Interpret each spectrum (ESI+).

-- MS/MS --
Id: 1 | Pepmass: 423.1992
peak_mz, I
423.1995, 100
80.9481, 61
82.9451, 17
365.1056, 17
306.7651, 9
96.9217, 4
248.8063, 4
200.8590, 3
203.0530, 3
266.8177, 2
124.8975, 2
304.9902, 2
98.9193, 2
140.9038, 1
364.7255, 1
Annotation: Best ion formula, uncertain: C20H32NaO8+. Observed at 0.6 min.

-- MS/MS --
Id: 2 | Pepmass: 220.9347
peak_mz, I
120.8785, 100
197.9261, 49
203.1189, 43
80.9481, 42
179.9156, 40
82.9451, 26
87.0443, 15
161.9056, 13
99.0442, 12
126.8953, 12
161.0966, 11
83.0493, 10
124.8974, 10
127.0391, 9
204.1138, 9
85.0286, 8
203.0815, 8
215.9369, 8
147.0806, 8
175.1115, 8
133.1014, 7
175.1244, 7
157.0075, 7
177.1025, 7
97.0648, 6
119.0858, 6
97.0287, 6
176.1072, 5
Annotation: Likely inorganic or metal-containing ion. This scan alone may not settle the call. (p = 0.78). Observed at 0.6 min.

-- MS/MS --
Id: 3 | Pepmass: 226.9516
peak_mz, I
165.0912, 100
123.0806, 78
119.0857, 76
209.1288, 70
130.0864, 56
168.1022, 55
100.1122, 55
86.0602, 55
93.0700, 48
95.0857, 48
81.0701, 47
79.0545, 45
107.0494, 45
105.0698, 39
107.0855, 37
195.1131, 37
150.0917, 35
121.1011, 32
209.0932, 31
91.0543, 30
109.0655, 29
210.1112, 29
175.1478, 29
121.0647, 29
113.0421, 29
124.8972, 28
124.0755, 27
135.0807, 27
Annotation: Likely salt cluster ion: C3H3O6Na4+. This scan alone may not settle the call. (p = 0.95). Observed at 0.6 min.

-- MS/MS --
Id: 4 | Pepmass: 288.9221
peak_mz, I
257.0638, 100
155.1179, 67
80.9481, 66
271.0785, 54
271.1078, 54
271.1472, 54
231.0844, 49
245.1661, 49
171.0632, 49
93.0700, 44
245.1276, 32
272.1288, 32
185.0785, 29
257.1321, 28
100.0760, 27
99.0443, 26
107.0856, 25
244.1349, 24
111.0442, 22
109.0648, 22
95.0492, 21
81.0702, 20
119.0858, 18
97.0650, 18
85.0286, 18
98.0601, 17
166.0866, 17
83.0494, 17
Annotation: Likely inorganic or metal-containing ion. This scan alone may not settle the call. (p = 0.78). Observed at 0.6 min.

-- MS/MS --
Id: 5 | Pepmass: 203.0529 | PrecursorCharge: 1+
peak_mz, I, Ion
99.0441, 100, C5H7O2+
203.0529, 52, precursor
141.0910, 48, 
95.0856, 23, 
81.0701, 18, 
123.0805, 17, 
171.0630, 15, 
97.0649, 14, 
120.8784, 13, 
113.0598, 10, 
86.0966, 5, 
95.0492, 4, 
83.0493, 4, 
161.0714, 3, 
141.0555, 3, 
85.0649, 3, 
113.0962, 3, 
109.0761, 3, 
79.0545, 3, 
99.0805, 3, 
111.0442, 3, 
197.9262, 2, 
93.0699, 2, 
Annotation: Best ion formula, uncertain: C6H12NaO6+. (p = 0.65). Observed at 0.7 min.

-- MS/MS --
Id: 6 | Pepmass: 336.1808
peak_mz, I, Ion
336.1811, 100, precursor
127.0324, 6, 
318.1352, 4, 
318.1721, 3, 
304.1462, 2, 
319.1295, 2, 
160.0972, 2, C7H14NO3+
176.0918, 2, C7H14NO4+
101.0599, 2, C5H9O2+
138.0550, 1, C7H8NO2+
162.1128, 1, C7H16NO3+
111.0441, 1, C6H7O2+
99.0442, 1, C5H7O2+
87.0444, 1, C4H7O2+
258.1122, 1, C15H16NO3+
110.0604, 1, C6H8NO+
83.0494, 1, C5H7O+
98.0602, 1, C5H8NO+
276.1287, 1, 
126.0547, 1, C6H8NO2+
276.1596, 1, C16H22NO3+
166.1225, 1, C10H16NO+
208.1343, 1, C12H18NO2+
85.0286, 1, C4H5O2+
124.0758, 1, C7H10NO+
290.1422, 1, 
166.0857, 1, C9H12NO2+
292.1593, 1, 
Annotation: Likely formula C18H25NO5 ([M+H]+, ion C18H26NO5+). This scan alone may not settle the call. (p = 0.72). Observed at 0.7 min.

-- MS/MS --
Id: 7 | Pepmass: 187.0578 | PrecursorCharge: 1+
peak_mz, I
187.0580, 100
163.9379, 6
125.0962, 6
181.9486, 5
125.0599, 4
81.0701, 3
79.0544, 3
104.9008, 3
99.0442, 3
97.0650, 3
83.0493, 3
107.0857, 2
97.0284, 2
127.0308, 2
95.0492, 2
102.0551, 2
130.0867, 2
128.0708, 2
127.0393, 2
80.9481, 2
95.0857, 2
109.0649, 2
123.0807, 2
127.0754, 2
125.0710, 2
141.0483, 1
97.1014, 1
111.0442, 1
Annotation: Best ion formula, uncertain: C6H12NaO5+. Observed at 0.7 min.

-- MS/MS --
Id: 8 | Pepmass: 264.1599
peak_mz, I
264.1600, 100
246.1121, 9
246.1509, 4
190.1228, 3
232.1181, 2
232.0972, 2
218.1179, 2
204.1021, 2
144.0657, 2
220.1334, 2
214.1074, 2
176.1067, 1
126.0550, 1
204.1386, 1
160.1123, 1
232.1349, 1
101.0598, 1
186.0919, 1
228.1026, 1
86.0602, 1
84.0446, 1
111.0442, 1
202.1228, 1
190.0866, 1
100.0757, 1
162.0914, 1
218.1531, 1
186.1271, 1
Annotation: Ion formula C15H22NO3+; adduct and structure open. Observed at 0.7 min.

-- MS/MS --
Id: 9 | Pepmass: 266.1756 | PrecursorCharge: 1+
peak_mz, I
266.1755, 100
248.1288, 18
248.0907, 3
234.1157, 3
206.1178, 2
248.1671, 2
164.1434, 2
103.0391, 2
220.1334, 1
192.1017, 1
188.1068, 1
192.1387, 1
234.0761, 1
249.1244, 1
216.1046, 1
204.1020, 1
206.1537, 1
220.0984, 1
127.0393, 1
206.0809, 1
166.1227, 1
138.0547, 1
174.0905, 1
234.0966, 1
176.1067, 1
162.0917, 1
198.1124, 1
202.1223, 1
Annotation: Best ion formula, uncertain: C15H24NO3+. Observed at 0.7 min.

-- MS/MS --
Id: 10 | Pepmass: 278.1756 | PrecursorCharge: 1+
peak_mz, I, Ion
278.1754, 100, precursor
158.0814, 13, C7H12NO3+
260.1285, 5, 
218.1178, 3, C13H16NO2+
246.1128, 3, 
234.1488, 2, C14H20NO2+
260.1652, 2, C16H22NO2+
260.0928, 2, 
232.1327, 1, C14H18NO2+
160.1122, 1, C11H14N+
200.1079, 1, C13H14NO+
204.1024, 1, C12H14NO2+
246.1338, 1, 
186.0912, 1, 
204.1380, 1, C13H18NO+
236.1282, 1, C13H18NO3+
174.1271, 1, C12H16N+
190.0862, 1, C11H12NO2+
232.0967, 1, 
162.0914, 1, C10H12NO+
261.1258, 1, 
98.0601, 1, C5H8NO+
111.0442, 1, C6H7O2+
242.1180, 1, 
228.1384, 1, C15H18NO+
134.0965, 1, C9H12N+
218.1542, 1, C14H20NO+
228.1021, 1, 
Annotation: Best ion formula, uncertain: C16H24NO3+. (p = 0.80). Observed at 0.7 min.

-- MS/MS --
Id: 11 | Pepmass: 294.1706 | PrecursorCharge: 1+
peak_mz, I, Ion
294.1704, 100, precursor
276.1198, 5, 
262.1287, 5, 
276.1604, 2, C16H22NO3+
99.0441, 2, C5H7O2+
85.0286, 2, C4H5O2+
194.1176, 2, C11H16NO2+
277.1194, 2, 
220.1333, 1, C13H18NO2+
258.1124, 1, 
244.1168, 1, 
230.1196, 1, 
234.1497, 1, C14H20NO2+
248.1270, 1, 
80.9480, 1, 
250.1617, 1, 
262.1065, 1, 
248.1657, 1, C15H22NO2+
216.1022, 1, C13H14NO2+
111.0445, 1, C6H7O2+
124.0759, 1, C7H10NO+
96.0807, 1, C6H10N+
134.0966, 1, C9H12N+
249.1230, 1, 
276.1973, 1, 
138.0549, 1, C7H8NO2+
101.0598, 1, C5H9O2+
234.1127, 1, C13H16NO3+
Annotation: Ion formula C16H24NO4+; adduct and structure open. This scan alone may not settle the call. (p = 0.97). Observed at 0.7 min.

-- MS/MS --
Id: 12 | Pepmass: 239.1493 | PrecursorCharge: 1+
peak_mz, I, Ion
89.0598, 100, C4H9O2+ from *CCOCCO
115.0391, 44, C5H7O3+
133.0860, 44, C6H13O3+ from *CCOCCOCCO
75.0444, 11, C3H7O2+
129.0547, 7, C6H9O3+
127.0391, 6, C6H7O3+
83.0130, 4, C4H3O2+
151.0967, 3, 
177.1134, 3, 
221.1319, 3, 
101.0234, 3, 
221.0957, 2, 
195.1249, 2, 
207.0670, 2, 
Annotation: [M+H]+ of C10H22O6, probably pentaethylene glycol, OCCOCCOCCOCCOCCO. Likely class: Organooxygen compounds. (p = 0.85). Observed at 0.7 min.
Ranked candidates for C10H22O6 [M+H]+: 0.85 pentaethylene glycol, OCCOCCOCCOCCOCCO | 0.15 something else

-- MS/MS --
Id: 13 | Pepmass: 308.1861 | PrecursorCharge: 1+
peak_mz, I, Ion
308.1859, 100, precursor
291.1340, 4, 
290.1402, 3, 
276.1451, 2, 
138.0550, 2, C7H8NO2+
290.1758, 2, C17H24NO3+
290.1048, 2, 
80.9481, 2, 
162.1127, 1, C7H16NO3+
126.0551, 1, C6H8NO2+
111.0442, 1, C6H7O2+
208.1333, 1, C12H18NO2+
248.1283, 1, C14H18NO3+
99.0439, 1, C5H7O2+
264.1978, 1, 
168.0653, 1, C8H10NO3+
234.1471, 1, 
246.1115, 1, 
83.0494, 1, C5H7O+
110.0602, 1, C6H8NO+
130.0863, 1, C6H12NO2+
129.0547, 1, C6H9O3+
84.0446, 1, C4H6NO+
85.0287, 1, C4H5O2+
135.0442, 1, C8H7O2+
230.1186, 1, C14H16NO2+
87.0441, 1, C4H7O2+
98.0601, 1, C5H8NO+
Annotation: Ion formula C17H26NO4+; adduct and structure open. This scan alone may not settle the call. (p = 0.94). Observed at 0.7 min.

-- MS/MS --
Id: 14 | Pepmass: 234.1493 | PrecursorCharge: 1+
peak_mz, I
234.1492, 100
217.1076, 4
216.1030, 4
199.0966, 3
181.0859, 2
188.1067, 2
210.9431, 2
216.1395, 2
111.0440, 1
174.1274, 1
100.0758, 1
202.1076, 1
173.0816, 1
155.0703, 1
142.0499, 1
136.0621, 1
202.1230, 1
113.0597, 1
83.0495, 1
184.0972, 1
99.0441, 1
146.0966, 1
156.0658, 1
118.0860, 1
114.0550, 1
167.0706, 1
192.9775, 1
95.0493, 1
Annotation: Best ion formula, uncertain: C14H20NO2+. This scan alone may not settle the call. Observed at 0.7 min.

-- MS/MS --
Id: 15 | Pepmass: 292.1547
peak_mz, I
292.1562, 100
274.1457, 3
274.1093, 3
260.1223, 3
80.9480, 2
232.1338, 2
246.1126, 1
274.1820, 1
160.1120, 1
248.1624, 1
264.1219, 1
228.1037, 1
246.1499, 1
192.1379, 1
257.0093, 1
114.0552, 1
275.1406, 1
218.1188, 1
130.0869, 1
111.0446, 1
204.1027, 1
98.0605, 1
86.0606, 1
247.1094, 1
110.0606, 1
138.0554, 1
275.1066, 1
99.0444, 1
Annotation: Likely formula C16H21NO4 ([M+H]+, ion C16H22NO4+). Observed at 0.7 min.

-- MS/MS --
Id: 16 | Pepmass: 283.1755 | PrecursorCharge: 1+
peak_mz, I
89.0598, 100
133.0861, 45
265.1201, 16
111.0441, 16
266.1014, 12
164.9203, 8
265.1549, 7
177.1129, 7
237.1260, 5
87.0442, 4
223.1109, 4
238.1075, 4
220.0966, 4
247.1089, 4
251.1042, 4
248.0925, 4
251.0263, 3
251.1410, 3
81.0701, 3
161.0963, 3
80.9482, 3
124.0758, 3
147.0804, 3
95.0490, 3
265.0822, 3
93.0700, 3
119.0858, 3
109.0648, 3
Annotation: Fragments with one fitting formula: 133.0861 C6H13O3+, 89.0598 C4H9O2+. Commonly read as 133.0861 (polyethylene glycol unit), 89.0598 (polyethylene glycol unit), though other structures fit. Tentative formulas, best first: C12H27O7+ (41% of fragment height). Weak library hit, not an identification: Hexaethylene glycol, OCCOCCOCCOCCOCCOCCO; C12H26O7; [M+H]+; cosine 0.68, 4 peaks. Observed at 0.7 min.

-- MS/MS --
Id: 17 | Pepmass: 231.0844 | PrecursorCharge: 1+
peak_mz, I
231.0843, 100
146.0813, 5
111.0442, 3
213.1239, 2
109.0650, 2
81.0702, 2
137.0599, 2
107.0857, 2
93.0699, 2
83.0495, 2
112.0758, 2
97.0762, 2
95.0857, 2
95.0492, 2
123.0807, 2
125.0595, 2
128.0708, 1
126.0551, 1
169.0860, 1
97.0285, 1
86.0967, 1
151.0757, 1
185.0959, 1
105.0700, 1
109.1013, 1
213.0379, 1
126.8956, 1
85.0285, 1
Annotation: Fragments with one fitting formula: 128.0708 C6H10NO2+, 126.0551 C6H8NO2+, 125.0595 C7H9O2+, 112.0758 C6H10NO+, 107.0857 C8H11+, 105.0700 C8H9+, 97.0762 C5H9N2+, 95.0492 C6H7O+, 93.0699 C7H9+, 81.0702 C6H9+. Observed at 0.7 min.

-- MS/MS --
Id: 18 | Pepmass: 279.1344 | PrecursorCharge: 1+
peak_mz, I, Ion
279.1355, 100, precursor
147.0917, 26, C9H11N2+
261.1233, 15, C14H17N2O3+
149.0234, 9, C8H5O3+
251.0444, 8, 
262.1077, 4, C14H16NO4+
247.1076, 4, C13H15N2O3+
95.0492, 4, C6H7O+
111.0440, 4, C6H7O2+
98.9755, 4, 
80.9479, 4, 
87.0442, 3, C4H7O2+
85.0288, 3, C4H5O2+
173.0127, 3, 
170.9964, 3, 
99.0440, 3, C5H7O2+
81.0337, 3, C5H5O+
164.9208, 3, 
219.0177, 3, 
97.0284, 3, C5H5O2+
232.8787, 3, 
159.0834, 3, 
145.1012, 3, C11H13+
127.0391, 2, C6H7O3+
229.0975, 2, C13H13N2O2+
235.1448, 2, C13H19N2O2+
233.1283, 2, C13H17N2O2+
261.0872, 2, 
Annotation: Best ion formula, uncertain: C14H19N2O4+. (p = 0.66). Observed at 0.8 min.
Ranked candidates for C14H18N2O4 [M+H]+: 0.46 alpha-ribazole, Cc1cc2ncn(C3OC(CO)C(O)C3O)c2cc1C | 0.54 something else

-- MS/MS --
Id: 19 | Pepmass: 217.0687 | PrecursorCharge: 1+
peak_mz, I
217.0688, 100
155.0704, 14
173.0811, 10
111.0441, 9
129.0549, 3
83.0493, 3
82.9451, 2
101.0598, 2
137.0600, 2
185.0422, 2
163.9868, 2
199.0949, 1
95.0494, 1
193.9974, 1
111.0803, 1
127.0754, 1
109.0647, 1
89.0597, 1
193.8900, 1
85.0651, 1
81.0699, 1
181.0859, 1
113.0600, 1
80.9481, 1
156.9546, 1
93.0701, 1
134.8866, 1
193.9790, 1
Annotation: Ion formula C7H14NaO6+; adduct and structure open. This scan alone may not settle the call. Observed at 0.8 min.

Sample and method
Source given for the study: environmental samples
Acquired on: Q Exactive
Study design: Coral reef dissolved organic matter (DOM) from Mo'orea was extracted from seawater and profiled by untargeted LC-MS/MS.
Material: seawater DOM (PPL extract)
Setting: coral reef, Mo'orea
Method: Q Exactive LC-MS/MS, PPL extract
Data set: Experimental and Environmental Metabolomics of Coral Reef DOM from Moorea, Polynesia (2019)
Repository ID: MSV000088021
